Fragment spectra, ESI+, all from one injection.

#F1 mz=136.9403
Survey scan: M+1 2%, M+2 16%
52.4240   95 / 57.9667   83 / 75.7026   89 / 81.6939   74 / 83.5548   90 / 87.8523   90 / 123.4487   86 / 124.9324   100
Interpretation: Likely inorganic or metal-containing ion. This scan alone may not settle the call. It comes off at 0.4 min. Collision energy 35.

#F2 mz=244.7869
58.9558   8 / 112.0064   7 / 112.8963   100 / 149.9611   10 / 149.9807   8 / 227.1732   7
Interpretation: Likely inorganic or metal-containing ion. This scan alone may not settle the call. It comes off at 0.4 min. Collision energy 35.

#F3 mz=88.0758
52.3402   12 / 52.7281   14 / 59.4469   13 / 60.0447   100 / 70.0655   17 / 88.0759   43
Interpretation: Ion C4H10NO+, likely [M+H]+ of C4H9NO; structure open. It comes off at 0.4 min. Collision energy 35.
Annotated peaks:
  60.0447 = C2H6NO+ (C2H4 lost)
  70.0655 = C4H8N+ (H2O lost)
  88.0759 = precursor
Ranked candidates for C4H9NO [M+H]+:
  0.27 N-ethylacetamide, CCNC(C)=O
  0.08 Butyramide, CCCC(N)=O
  0.65 none of these

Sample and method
Sample origin: Vibrio cholerae
Mass spectrometer: Thermo Fusion Orbitrap
Study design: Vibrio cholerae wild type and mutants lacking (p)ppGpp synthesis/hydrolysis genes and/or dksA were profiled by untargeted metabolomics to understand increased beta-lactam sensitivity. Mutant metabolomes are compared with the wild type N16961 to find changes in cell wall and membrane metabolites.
Method: hilic pos
Strain: N16961 background
Material: bacterial cells
Sample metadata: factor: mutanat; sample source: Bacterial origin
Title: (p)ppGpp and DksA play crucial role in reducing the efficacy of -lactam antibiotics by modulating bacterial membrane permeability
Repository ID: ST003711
